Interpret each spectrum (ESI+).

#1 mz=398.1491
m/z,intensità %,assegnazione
134.0463,2,
165.0226,2,
182.0497,100,C6H8N5S+
183.0519,6,
184.0450,3,
194.0495,3,
205.0543,1,
231.0704,6,C11H11N4S+
248.0975,15,C13H16N2OS+•
249.0994,2,
266.1072,58,C11H16N5OS+
267.1097,7,
398.1495,29,precursor
Interpretation: Tentatively 2-Methylthioribosyl-trans-zeatin, CSc1nc(NCC=C(C)CO)c2ncn(C3OC(CO)C(O)C3O)c2n1 (C16H23N5O5S, [M+H]+). Retention 5.4 min.
Chance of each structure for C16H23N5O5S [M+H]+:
  2-Methylthioribosyl-trans-zeatin, CSc1nc(NCC=C(C)CO)c2ncn(C3OC(CO)C(O)C3O)c2n1, p=0.69
  other, p=0.31

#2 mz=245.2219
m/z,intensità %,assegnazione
70.0651,6,C4H8N+
72.0818,1,
82.0642,2,
84.0805,100,C5H10N+
85.0638,3,
85.0838,5,
98.0592,3,
100.0753,2,
102.0915,5,C5H12NO+
103.0542,2,
109.1007,2,
113.0348,2,
116.0500,4,
119.1180,3,
120.0811,20,C8H10N+
121.0835,3,
127.1123,9,C8H15O+
131.0018,2,
134.0596,1,
143.0607,16,
144.0682,49,
144.1395,3,
145.0724,2,
154.0740,6,
156.1377,2,
161.0709,29,
162.0734,1,
174.1283,3,
198.1853,6,C12H24NO+ (CH5NO lost)
210.1852,22,C13H24NO+ (H2O + NH3 lost)
211.1888,3,
219.1495,2,
225.1992,1,
227.2117,16,C13H27N2O+ (H2O lost)
228.2170,2,
245.2221,82,precursor
Interpretation: Tentative composition C13H29N2O2+. Retention 5.5 min.

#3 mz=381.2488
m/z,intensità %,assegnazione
69.0693,2,
82.0648,1,
123.0915,2,
127.0863,4,
131.0813,5,C5H11N2O2+
137.1069,1,
138.1277,3,
139.0863,2,
140.0942,4,
154.1227,1,
156.1382,2,
157.0971,9,C7H13N2O2+
165.1386,2,
179.1540,1,
181.1335,6,C10H17N2O+
197.1650,2,
199.1441,100,C10H19N2O2+
200.1473,11,
264.1706,1,
276.1706,1,
303.1807,1,
347.2432,2,
363.2389,2,
381.2492,42,precursor
Interpretation: Tentative composition C19H33N4O4+. Retention 6.0 min.

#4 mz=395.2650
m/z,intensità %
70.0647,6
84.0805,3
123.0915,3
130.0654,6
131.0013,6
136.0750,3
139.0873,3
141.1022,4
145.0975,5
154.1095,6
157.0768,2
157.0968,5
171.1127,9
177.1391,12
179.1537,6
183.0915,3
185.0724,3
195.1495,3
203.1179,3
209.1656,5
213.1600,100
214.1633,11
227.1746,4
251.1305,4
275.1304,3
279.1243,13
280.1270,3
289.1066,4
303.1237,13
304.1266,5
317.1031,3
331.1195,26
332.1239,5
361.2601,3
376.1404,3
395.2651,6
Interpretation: By mass alone: 171.1127 C8H15N2O2+, 145.0975 C6H13N2O2+, 130.0654 C9H8N+, 70.0647 C4H8N+. Candidate ion formulas, none certain: C20H35N4O4+, score 0.13. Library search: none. Retention 6.3 min.

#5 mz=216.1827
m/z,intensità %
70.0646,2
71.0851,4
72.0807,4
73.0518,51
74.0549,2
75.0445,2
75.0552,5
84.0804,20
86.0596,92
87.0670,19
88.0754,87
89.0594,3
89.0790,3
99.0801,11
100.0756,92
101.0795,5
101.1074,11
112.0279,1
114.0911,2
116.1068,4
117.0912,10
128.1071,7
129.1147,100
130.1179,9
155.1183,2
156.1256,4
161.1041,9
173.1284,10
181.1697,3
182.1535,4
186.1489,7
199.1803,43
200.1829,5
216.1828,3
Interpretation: By mass alone: 173.1284 C8H17N2O2+, 101.1074 C5H13N2+, 75.0552 C2H7N2O+. No formula scored well. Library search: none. Retention 6.8 min.

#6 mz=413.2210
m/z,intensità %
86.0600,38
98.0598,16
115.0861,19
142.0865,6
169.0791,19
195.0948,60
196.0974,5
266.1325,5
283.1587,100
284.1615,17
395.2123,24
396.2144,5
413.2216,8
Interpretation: By mass alone: 142.0865 C7H12NO2+, 115.0861 C5H11N2O+, 98.0598 C5H8NO+, 86.0600 C4H8NO+. Candidate ion formulas, none certain: C19H33N4O4S+, score 0.29. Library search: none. Retention 6.9 min.

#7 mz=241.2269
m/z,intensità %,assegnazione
70.0645,20,C4H8N+
88.0758,4,C4H10NO+
95.0852,4,C7H11+
212.2006,100,C13H26NO+ (CH3N lost)
213.2043,16,
241.2275,42,precursor
Interpretation: Likely formula C14H28N2O ([M+H]+, ion C14H29N2O+). Retention 7.2 min.
Chance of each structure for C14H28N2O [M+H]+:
  N-decylazetidine-3-carboxamide, CCCCCCCCCCNC(=O)C1CNC1, p=0.07
  N-(3-aminopropylidene)undecanamide, CCCCCCCCCCC(=O)N=CCCN, p=0.04
  other, p=0.89

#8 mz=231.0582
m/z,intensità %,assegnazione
86.0603,16,
88.0215,13,C3H6NS+
104.0697,4,
116.0488,6,C8H6N+
131.0007,4,
144.0441,100,C9H6NO+ (C3H5NS lost)
145.0474,7,
209.0596,4,
231.0586,12,precursor
Interpretation: Tentatively 3-(4,5-dihydro-1,3-thiazole-2-carbonyl)-1H-indole, O=C(C1=NCCS1)c1c[nH]c2ccccc12 (C12H10N2OS, [M+H]+). Class: Indoles and derivatives. Retention 7.3 min.
Chance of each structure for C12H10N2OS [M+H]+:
  3-(4,5-dihydro-1,3-thiazole-2-carbonyl)-1H-indole, O=C(C1=NCCS1)c1c[nH]c2ccccc12, p=0.55
  other, p=0.45

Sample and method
Species: Burkholderia
Acquired on: impact
Preparation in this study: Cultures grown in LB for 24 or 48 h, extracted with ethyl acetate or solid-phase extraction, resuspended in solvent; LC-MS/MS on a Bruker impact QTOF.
Sample metadata: strain: Burkholderia cenocepacia K56-2; extract: ethyl acetate; medium: LB
Study: Burkholderia trimethoprim LB
Tags: Burkholderia, Trimethoprim
MassIVE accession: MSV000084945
